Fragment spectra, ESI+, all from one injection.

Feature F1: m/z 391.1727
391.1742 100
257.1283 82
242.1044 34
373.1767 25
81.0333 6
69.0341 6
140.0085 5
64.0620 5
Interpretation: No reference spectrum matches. Formula: undetermined. By mass alone: 81.0333 C5H5O+, 69.0341 C4H5O+. Retention time: 7.2 min.

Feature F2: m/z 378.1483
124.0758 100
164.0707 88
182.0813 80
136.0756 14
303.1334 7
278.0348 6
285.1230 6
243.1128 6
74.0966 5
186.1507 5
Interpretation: C18H24N3O4S+; most likely C18H23N3O4S as [M+H]+. No structure assigned. Retention time: 6.5 min.
Annotated peaks: 243.1128 = C14H15N2O2+; 182.0813 = C9H12NO3+; 164.0707 = C9H10NO2+; 136.0756 = C8H10NO+; 124.0758 = C7H10NO+; 74.0966 = C4H12N+

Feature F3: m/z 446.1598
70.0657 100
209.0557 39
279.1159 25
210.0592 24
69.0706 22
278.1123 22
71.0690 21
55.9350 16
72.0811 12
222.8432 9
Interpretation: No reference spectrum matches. Formula: undetermined. By mass alone: 72.0811 C4H10N+, 70.0657 C4H8N+, 69.0706 C5H9+. Retention time: 8.4 min.

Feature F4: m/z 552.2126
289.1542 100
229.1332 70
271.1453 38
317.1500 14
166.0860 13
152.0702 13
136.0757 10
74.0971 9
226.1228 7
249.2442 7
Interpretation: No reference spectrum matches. Formula: undetermined. By mass alone: 136.0757 C8H10NO+, 74.0971 C4H12N+. Retention time: 6.5 min.

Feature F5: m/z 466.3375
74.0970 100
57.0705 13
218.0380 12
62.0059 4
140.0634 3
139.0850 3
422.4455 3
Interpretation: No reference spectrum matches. Candidate ion formulas, none certain: C23H48NO8+ (score 0.53, explains 56%). By mass alone: 74.0970 C4H12N+, 57.0705 C4H9+. Retention time: 8.4 min.

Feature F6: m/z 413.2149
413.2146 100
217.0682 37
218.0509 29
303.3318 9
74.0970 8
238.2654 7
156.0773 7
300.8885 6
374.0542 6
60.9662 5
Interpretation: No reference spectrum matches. Formula: undetermined. By mass alone: 156.0773 C6H10N3O2+, 74.0970 C4H12N+. Retention time: 8.2 min.

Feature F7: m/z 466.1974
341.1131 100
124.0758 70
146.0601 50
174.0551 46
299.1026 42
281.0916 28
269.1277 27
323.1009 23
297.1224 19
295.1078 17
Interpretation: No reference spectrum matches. Formula: undetermined. By mass alone: 146.0601 C9H8NO+, 124.0758 C7H10NO+. Retention time: 6.9 min.

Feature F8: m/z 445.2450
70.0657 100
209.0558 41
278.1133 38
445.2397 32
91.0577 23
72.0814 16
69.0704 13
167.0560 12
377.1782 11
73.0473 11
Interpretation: Tentatively deprenylmuscoride A, C=CC(C)(C)NC(C(=O)N1CCCC1c1nc(-c2nc(C(=O)O)c(C)o2)c(C)o1)C(C)C or a related isomer (C23H32N4O5, [M+H]+). Class: Carboxylic acids and derivatives. Retention time: 7.6 min.
Structure candidates for C23H32N4O5 [M+H]+, most likely first: deprenylmuscoride A, C=CC(C)(C)NC(C(=O)N1CCCC1c1nc(-c2nc(C(=O)O)c(C)o2)c(C)o1)C(C)C: 0.34; CC(C)=CCNC(C(=O)N1CCCC1c1nc(-c2nc(C(=O)O)c(C)o2)c(C)o1)C(C)C (in silico): 0.04; something else: 0.62
Annotated peaks: 278.1133 = C13H16N3O4+; 209.0558 = C9H9N2O4+; 167.0560 = C6H7N4O2+; 72.0814 = C4H10N+; 70.0657 = C4H8N+; 69.0704 = C5H9+

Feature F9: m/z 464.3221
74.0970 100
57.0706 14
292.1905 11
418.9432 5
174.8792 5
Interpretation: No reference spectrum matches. Candidate ion formulas, none certain: C23H46NO8+ (score 0.26, explains 47%). By mass alone: 74.0970 C4H12N+. Retention time: 8.2 min.

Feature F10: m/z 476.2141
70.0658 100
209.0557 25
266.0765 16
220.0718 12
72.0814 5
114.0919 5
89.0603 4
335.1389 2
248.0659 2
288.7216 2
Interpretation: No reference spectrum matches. Formula: undetermined. By mass alone: 72.0814 C4H10N+, 70.0658 C4H8N+. Retention time: 6.9 min.

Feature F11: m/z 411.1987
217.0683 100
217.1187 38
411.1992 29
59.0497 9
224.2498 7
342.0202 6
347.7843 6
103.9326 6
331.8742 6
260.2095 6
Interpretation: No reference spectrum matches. Candidate ion formulas, none certain: C17H35N2O5S2+ (score 0.09, explains 62%). By mass alone: 59.0497 C3H7O+. Retention time: 7.1 min.

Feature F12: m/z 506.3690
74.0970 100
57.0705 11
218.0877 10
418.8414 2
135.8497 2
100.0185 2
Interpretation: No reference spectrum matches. Formula: undetermined. By mass alone: 74.0970 C4H12N+, 57.0705 C4H9+. Retention time: 7.5 min.

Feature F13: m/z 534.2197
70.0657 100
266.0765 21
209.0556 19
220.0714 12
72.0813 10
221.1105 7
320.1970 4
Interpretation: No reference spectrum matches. Formula: undetermined. By mass alone: 72.0813 C4H10N+, 70.0657 C4H8N+. Retention time: 6.9 min.

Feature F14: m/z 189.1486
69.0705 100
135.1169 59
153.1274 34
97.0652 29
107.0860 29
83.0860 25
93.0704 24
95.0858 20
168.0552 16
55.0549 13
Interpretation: Tentatively 3-Hydroxydecanoic acid, CCCCCCCC(O)CC(=O)O or a related isomer (C10H20O3, [M+H]+). Retention time: 7.5 min.
Structure candidates for C10H20O3 [M+H]+, most likely first: 10-Hydroxydecanoic acid, O=C(O)CCCCCCCCCO: 0.06; 3-Hydroxydecanoic acid, CCCCCCCC(O)CC(=O)O: 0.05; something else: 0.89
Annotated peaks: 153.1274 = C10H17O+; 135.1169 = C10H15+; 107.0860 = C8H11+; 97.0652 = C6H9O+; 95.0858 = C7H11+; 93.0704 = C7H9+; 83.0860 = C6H11+; 69.0705 = C5H9+; 55.0549 = C4H7+

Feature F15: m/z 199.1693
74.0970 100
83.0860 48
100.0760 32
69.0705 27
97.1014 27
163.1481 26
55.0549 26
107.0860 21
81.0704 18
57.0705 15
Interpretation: Composition C12H23O2+; not identified further. May be an in-source fragment. Retention time: 8.3 min.
Annotated peaks: 163.1481 = C12H19+; 107.0860 = C8H11+; 97.1014 = C7H13+; 83.0860 = C6H11+; 81.0704 = C6H9+; 69.0705 = C5H9+; 57.0705 = C4H9+; 55.0549 = C4H7+

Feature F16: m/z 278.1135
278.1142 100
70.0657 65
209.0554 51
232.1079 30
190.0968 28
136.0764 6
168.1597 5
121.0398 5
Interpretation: Tentative composition C13H16N3O4+. Retention time: 6.8 min.
Annotated peaks: 278.1142 = C13H16N3O4+ (precursor); 232.1079 = C12H14N3O2+; 209.0554 = C9H9N2O4+; 136.0764 = C8H10NO+; 121.0398 = C6H5N2O+; 70.0657 = C4H8N+

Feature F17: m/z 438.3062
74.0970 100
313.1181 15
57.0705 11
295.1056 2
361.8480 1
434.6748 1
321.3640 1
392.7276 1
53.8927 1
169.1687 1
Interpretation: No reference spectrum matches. Candidate ion formulas, none certain: C21H44NO8+ (score 0.73, explains 52%). By mass alone: 74.0970 C4H12N+, 57.0705 C4H9+. Retention time: 7.6 min.

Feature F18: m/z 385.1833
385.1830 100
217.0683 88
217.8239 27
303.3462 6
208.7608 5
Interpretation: Tentative composition C17H30NaO8+. Retention time: 6.8 min.
Annotated peaks: 385.1830 = C17H30NaO8+ (precursor); 217.0683 = C7H14NaO6+

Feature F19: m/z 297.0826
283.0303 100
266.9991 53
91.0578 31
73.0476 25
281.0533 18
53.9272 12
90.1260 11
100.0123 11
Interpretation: Likely iron adduct ion: FeC10H25O4S+. Retention time: 7.7 min.

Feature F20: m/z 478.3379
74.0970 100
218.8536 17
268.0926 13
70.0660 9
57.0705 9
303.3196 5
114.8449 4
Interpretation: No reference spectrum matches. Candidate ion formulas, none certain: C24H48NO8+ (score 0.27, explains 46%). By mass alone: 74.0970 C4H12N+, 57.0705 C4H9+. Retention time: 6.4 min.

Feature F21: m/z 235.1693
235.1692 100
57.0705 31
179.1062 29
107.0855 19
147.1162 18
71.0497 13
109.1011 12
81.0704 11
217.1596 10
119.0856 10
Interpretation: C15H23O2+; most likely C15H22O2 as [M+H]+. No structure assigned. Class: Benzene and substituted derivatives. Retention time: 7.5 min.
Structure candidates for C15H22O2 [M+H]+, most likely first: Valerenic acid, CC(=CC1CCC(C)C2CCC(C)=C12)C(=O)O: 0.30; something else: 0.70
Annotated peaks: 235.1692 = C15H23O2+ (precursor); 217.1596 = C15H21O+; 179.1062 = C11H15O2+; 119.0856 = C9H11+; 109.1011 = C8H13+; 107.0855 = C8H11+; 81.0704 = C6H9+; 71.0497 = C4H7O+; 57.0705 = C4H9+

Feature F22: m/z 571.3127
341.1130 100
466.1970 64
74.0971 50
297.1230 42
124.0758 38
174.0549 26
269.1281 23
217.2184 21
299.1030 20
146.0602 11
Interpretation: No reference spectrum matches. Formula: undetermined. By mass alone: 124.0758 C7H10NO+, 74.0971 C4H12N+. Retention time: 6.9 min.

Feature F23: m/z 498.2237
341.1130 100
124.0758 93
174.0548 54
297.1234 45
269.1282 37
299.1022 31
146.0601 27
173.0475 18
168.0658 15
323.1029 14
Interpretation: Tentative composition C26H32N3O7+. Retention time: 6.9 min.
Annotated peaks: 341.1130 = C18H17N2O5+; 323.1029 = C18H15N2O4+; 297.1234 = C17H17N2O3+; 269.1282 = C16H17N2O2+; 174.0548 = C10H8NO2+; 173.0475 = C10H7NO2+•; 168.0658 = C8H10NO3+; 146.0601 = C9H8NO+; 124.0758 = C7H10NO+

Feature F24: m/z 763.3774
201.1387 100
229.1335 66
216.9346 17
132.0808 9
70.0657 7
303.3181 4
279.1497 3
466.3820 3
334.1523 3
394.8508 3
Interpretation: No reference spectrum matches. Formula: undetermined. By mass alone: 132.0808 C9H10N+, 70.0657 C4H8N+. Retention time: 7.0 min.

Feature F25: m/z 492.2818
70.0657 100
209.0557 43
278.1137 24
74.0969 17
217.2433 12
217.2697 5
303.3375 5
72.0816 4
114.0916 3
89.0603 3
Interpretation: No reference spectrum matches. Formula: undetermined. By mass alone: 74.0969 C4H12N+, 70.0657 C4H8N+. Retention time: 7.0 min.

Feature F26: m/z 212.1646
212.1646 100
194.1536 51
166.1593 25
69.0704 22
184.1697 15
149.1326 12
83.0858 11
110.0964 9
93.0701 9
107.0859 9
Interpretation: Composition C12H22NO2+; not identified further. This scan alone may not settle the call. Retention time: 7.7 min.
Structure candidates, most likely first: azacyclotridecane-2,13-dione, O=C1CCCCCCCCCCC(=O)N1 as [M+H]+: 0.14; 12-amino-12-oxododecanoic acid, NC(=O)CCCCCCCCCCC(=O)O as [M+H-H2O]+ (in silico): 0.08; something else: 0.78
Annotated peaks: 212.1646 = C12H22NO2+ (precursor); 194.1536 = C12H20NO+; 184.1697 = C11H22NO+; 166.1593 = C11H20N+; 149.1326 = C11H17+; 110.0964 = C7H12N+; 107.0859 = C8H11+; 93.0701 = C7H9+; 83.0858 = C6H11+; 69.0704 = C5H9+

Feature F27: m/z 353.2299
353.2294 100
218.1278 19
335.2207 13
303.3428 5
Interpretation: Tentative composition C18H34NaO5+. Retention time: 7.2 min.
Annotated peaks: 353.2294 = C18H34NaO5+ (precursor); 335.2207 = C18H32NaO4+

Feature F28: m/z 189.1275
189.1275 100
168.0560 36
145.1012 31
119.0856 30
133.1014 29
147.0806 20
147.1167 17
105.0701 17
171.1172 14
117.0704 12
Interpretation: Composition C13H17O+; not identified further. Retention time: 8.2 min.
Annotated peaks: 189.1275 = C13H17O+ (precursor); 171.1172 = C13H15+; 147.1167 = C11H15+; 147.0806 = C10H11O+; 145.1012 = C11H13+; 133.1014 = C10H13+; 119.0856 = C9H11+; 117.0704 = C9H9+; 105.0701 = C8H9+

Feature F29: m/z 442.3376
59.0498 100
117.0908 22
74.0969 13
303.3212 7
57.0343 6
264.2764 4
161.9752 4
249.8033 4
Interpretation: [M+NH4]+ of C21H44O8; best candidate, uncertain: PPG (7), CC(O)COC(C)COC(C)COC(C)COC(C)COC(C)COC(C)CO. Class: Organooxygen compounds. Retention time: 7.8 min.
Structure candidates for C21H44O8 [M+NH4]+, most likely first: PPG (7), CC(O)COC(C)COC(C)COC(C)COC(C)COC(C)COC(C)CO: 0.63; something else: 0.37
Annotated peaks: 117.0908 = C6H13O2+; 59.0498 = C3H7O+; 57.0343 = C3H5O+

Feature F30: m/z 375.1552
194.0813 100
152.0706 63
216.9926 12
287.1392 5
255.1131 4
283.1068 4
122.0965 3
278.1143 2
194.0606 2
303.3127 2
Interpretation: C19H23N2O6+; most likely C19H22N2O6 as [M+H]+. No structure assigned. Retention time: 6.4 min.
Structure candidates for C19H22N2O6 [M+H]+, most likely first: Cc1c(C=O)[nH]c(Cc2[nH]c(C=O)c(C)c2CCC(=O)O)c1CCC(=O)O: 0.46; Cc1c(Cc2[nH]c(C=O)c(CCC(=O)O)c2C)[nH]c(C=O)c1CCC(=O)O (in silico): 0.03; something else: 0.51
Annotated peaks: 287.1392 = C16H19N2O3+; 255.1131 = C15H15N2O2+; 194.0813 = C10H12NO3+; 152.0706 = C8H10NO2+

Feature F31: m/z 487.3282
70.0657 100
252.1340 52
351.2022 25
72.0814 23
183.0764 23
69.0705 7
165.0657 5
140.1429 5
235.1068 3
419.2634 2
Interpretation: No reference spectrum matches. Formula: undetermined. By mass alone: 72.0814 C4H10N+, 70.0657 C4H8N+, 69.0705 C5H9+. Retention time: 6.8 min.

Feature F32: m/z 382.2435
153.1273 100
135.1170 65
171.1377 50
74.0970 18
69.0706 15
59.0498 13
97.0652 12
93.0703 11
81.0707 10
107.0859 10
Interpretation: Tentative composition C17H36NO8+. Retention time: 7.3 min.
Annotated peaks: 171.1377 = C10H19O2+; 153.1273 = C10H17O+; 135.1170 = C10H15+; 107.0859 = C8H11+; 97.0652 = C6H9O+; 93.0703 = C7H9+; 81.0707 = C6H9+; 74.0970 = C4H12N+; 69.0706 = C5H9+; 59.0498 = C3H7O+

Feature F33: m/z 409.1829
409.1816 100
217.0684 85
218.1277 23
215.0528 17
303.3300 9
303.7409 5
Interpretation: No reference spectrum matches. Candidate ion formulas, none certain: C19H30NaO8+ (score 0.25, explains 77%). Retention time: 7.0 min.

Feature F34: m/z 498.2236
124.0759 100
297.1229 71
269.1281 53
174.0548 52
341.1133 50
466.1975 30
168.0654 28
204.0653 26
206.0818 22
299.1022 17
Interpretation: Tentative composition C26H32N3O7+. Retention time: 6.5 min.
Annotated peaks: 466.1975 = C25H28N3O6+; 341.1133 = C18H17N2O5+; 206.0818 = C11H12NO3+; 204.0653 = C11H10NO3+; 174.0548 = C10H8NO2+; 168.0654 = C8H10NO3+; 124.0759 = C7H10NO+

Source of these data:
Organism: Desmonostoc sp. PCC 7906
MS platform: Q Exactive HF
Extract: solid-phase extraction of supernatant
Material: culture supernatant (SPE)
Method: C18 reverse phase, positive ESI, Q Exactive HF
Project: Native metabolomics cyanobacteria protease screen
Keywords: Native metabolomics, Cyanobacteria, Protease, Inhibitor
